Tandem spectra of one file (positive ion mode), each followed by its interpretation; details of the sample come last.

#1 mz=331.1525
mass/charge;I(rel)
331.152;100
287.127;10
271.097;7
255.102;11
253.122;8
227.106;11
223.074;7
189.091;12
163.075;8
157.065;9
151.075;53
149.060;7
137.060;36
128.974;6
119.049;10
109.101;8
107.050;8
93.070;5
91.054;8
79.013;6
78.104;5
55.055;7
Low-mass fragments fit 137.060 C8H9O2+, 109.101 C8H13+, 93.070 C7H9+, 91.054 C7H7+, 55.055 C4H7+. Often a marker: 91.054 (benzyl or tropylium); isomers are possible. Formula candidates: C19H23O5+, score 0.32. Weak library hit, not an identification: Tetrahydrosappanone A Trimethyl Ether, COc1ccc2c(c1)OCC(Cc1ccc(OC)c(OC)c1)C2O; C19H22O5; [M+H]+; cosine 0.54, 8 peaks. Elutes at 214 s.

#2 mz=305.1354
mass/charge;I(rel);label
305.135;100;precursor
209.112;5;
151.075;6;C9H11O2+
135.080;18;C9H11O+
123.080;5;C8H11O+
109.065;5;C7H9O+
Ion C15H22NaO5+, likely [M+Na]+ of C15H22O5; structure open. Elutes at 214 s.
Possible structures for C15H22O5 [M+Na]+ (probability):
CC(=O)OC1CCC(C)(C)C23C=CC(C)(OO2)OC13C (0.35)
CCOC(=O)CC1C2(C=CC13OCC(C)(C)CO3)CO2 (0.09)
not listed (0.56)

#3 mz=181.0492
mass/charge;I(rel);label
181.049;100;precursor
171.065;9;
163.112;3;
163.075;13;
156.969;2;
153.091;2;
149.060;3;
142.026;7;C6H6O4+•
135.117;2;
135.080;11;
134.013;7;
125.096;2;
125.059;6;C7H9O2+ (loss of C2O2)
123.081;3;
121.101;8;
121.064;13;
116.972;4;
116.002;2;
111.080;2;
111.044;4;C6H7O2+ (loss of C3H2O2)
110.036;9;C6H6O2+•
107.085;8;
99.044;3;C5H7O2+ (loss of C4H2O2)
97.065;7;C6H9O+ (loss of C3O3)
95.086;3;
95.049;9;C6H7O+ (loss of C3H2O3)
93.070;8;C7H9+ (loss of C2O4)
93.033;3;C6H5O+ (loss of C3H4O3)
91.054;2;C7H7+ (loss of C2H2O4)
85.028;8;C4H5O2+ (loss of C5H4O2)
83.049;2;C5H7O+ (loss of C4H2O3)
79.054;4;C6H7+
69.034;4;C4H5O+
67.055;4;C5H7+
65.039;13;C5H5+
56.965;3;
Likely Syringic acid, COc1cc(C(=O)O)cc(OC)c1O or a close isomer (C9H10O5, [M+H-H2O]+). Elutes at 214 s.
Possible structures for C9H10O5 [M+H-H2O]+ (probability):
Syringic acid, COc1cc(C(=O)O)cc(OC)c1O (0.25)
3-Hydroxy-4,5-dimethoxybenzoic acid, COc1cc(C(=O)O)cc(O)c1OC (0.04)
not listed (0.71)

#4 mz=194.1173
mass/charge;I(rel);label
194.117;100;precursor
161.059;3;
135.080;7;C9H11O+ (loss of C2H5NO)
135.044;64;C8H7O2+ (loss of C3H9N)
133.101;5;C10H13+ (loss of CH3NO2)
133.065;5;C9H9O+ (loss of C2H7NO)
107.085;9;C8H11+ (loss of C3H5NO2)
105.070;6;C8H9+ (loss of C3H7NO2)
58.066;16;C3H8N+
Ion C11H16NO2+, likely [M]+ of C11H16NO2; structure open. Elutes at 217 s.
Possible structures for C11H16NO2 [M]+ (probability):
(4-carboxyphenyl)methyl-trimethylazanium, C[N+](C)(C)Cc1ccc(C(=O)O)cc1 (0.51)
(3-carboxyphenyl)methyl-trimethylazanium, C[N+](C)(C)Cc1cccc(C(=O)O)c1 (0.06)
not listed (0.43)

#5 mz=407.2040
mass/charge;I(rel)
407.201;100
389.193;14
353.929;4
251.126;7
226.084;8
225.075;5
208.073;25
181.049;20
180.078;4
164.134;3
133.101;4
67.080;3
Precursor loses H2O to 389.193. Low-mass fragments fit 133.101 C10H13+. No formula scored well. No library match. Elutes at 219 s.

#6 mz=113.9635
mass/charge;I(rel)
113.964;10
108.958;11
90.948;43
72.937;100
Reads as iron adduct ion (FeC2H4NO+). Elutes at 219 s.

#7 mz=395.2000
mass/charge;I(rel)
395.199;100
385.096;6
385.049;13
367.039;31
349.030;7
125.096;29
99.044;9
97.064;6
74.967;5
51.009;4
Low-mass fragments fit 125.096 C8H13O+, 99.044 C5H7O2+, 97.064 C6H9O+. No formula scored well. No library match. Elutes at 219 s.

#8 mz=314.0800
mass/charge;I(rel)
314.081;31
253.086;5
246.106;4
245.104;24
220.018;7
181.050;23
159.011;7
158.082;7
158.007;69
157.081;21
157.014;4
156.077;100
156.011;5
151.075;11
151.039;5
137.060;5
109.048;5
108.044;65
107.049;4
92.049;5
Low-mass fragments fit 156.077 C6H10N3O2+, 108.044 C6H6NO+. No formula scored well. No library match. Elutes at 220 s.

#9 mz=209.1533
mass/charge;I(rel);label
209.154;33;precursor
191.143;11;C13H19O+ (loss of H2O)
181.086;11;
177.055;59;
163.111;11;C11H15O+ (loss of C2H6O)
153.091;27;C9H13O2+ (loss of C4H8)
151.112;40;C10H15O+ (loss of C3H6O)
151.075;14;C9H11O2+ (loss of C4H10)
149.096;37;C10H13O+ (loss of C3H8O)
149.060;100;
145.101;29;C11H13+ (loss of C2H8O2)
145.029;16;
135.117;11;C10H15+ (loss of C3H6O2)
135.080;18;C9H11O+ (loss of C4H10O)
133.101;30;C10H13+ (loss of C3H8O2)
125.060;69;C7H9O2+ (loss of C6H12)
123.080;41;C8H11O+ (loss of C5H10O)
121.101;24;C9H13+ (loss of C4H8O2)
121.064;77;C8H9O+ (loss of C5H12O)
119.085;11;C9H11+ (loss of C4H10O2)
107.086;14;C8H11+
106.041;31;C7H6O+•
105.070;15;C8H9+
97.065;28;C6H9O+
95.086;33;C7H11+
95.049;17;C6H7O+
93.070;30;C7H9+
93.033;17;C6H5O+
91.054;17;C7H7+
83.049;12;C5H7O+
81.070;15;C6H9+
71.049;28;C4H7O+
69.070;11;C5H9+
69.034;26;C4H5O+
67.055;12;C5H7+
55.018;29;C3H3O+
Ion C13H21O2+, likely [M+H]+ of C13H20O2; structure open. Elutes at 220 s.

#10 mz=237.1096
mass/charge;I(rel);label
237.110;100;precursor
219.140;5;
212.214;3;
203.999;4;
177.090;4;
151.075;12;C9H11O2+ (loss of C2H7NaO2)
149.096;3;C10H13O+ (loss of CH5NaO3)
139.075;8;C8H11O2+ (loss of C3H7NaO2)
136.137;4;
109.100;4;C8H13+
109.065;5;C7H9O+
95.049;5;C6H7O+
71.050;3;C4H7O+
Ion C11H18NaO4+, likely [M+Na]+ of C11H18O4; structure open. A better scan would help confirm this. Elutes at 222 s.

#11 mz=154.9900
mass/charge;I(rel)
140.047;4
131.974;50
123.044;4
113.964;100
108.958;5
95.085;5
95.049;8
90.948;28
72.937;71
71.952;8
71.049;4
Reads as inorganic or metal-containing ion. Elutes at 223 s.

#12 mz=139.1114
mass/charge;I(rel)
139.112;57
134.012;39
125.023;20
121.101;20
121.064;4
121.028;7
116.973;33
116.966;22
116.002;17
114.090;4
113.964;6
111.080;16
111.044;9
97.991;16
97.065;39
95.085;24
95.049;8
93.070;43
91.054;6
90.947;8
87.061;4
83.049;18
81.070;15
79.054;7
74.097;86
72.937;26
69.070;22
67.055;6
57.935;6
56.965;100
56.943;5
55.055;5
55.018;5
Composition C9H15O+; not identified further. Much of the strong signal is not assigned to this ion. Elutes at 224 s.

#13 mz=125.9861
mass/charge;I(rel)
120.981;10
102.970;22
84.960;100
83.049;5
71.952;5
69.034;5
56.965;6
Reads as calcium adduct ion (CaC3H4NO2+). Elutes at 226 s.

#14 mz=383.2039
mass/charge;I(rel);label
290.212;20;
167.069;7;
123.081;4;C8H11O+
123.041;100;C5H8NaO2+
83.049;5;C5H7O+
80.023;7;
59.050;6;C3H7O+
Tentative composition C18H32NaO7+. A better scan would help confirm this. Elutes at 226 s.
Possible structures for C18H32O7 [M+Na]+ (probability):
Tributyl citrate, CCCCOC(=O)CC(O)(CC(=O)OCCCC)C(=O)OCCCC (0.33)
not listed (0.67)

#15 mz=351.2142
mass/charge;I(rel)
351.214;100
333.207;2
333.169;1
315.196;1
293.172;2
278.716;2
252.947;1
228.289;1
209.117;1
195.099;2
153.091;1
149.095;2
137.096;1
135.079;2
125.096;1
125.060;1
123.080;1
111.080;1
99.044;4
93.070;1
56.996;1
Low-mass fragments fit 153.091 C9H13O2+, 137.096 C9H13O+, 125.096 C8H13O+, 125.060 C7H9O2+, 123.080 C8H11O+, 111.080 C7H11O+, 99.044 C5H7O2+, 93.070 C7H9+. No formula scored well. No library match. Elutes at 226 s.

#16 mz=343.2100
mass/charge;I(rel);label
187.112;6;C13H15O+
181.049;100;C9H9O4+
173.097;4;C12H13O+
133.065;5;C9H9O+
131.049;13;C9H7O+
107.049;21;C7H7O+
59.050;25;C3H7O+
Ion C18H31O6+, likely [M+H]+ of C18H30O6; structure open. A better scan would help confirm this. Elutes at 227 s.

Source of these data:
Organism or sample type: Homo sapiens
Acquired on: Q Exactive
Extract: ethanol-water (9:1)
Time: visit 1
Material: stool
Method: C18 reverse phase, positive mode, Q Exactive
Treatment: baseline (normal sleep)
Data set: ONR Primary - Stool
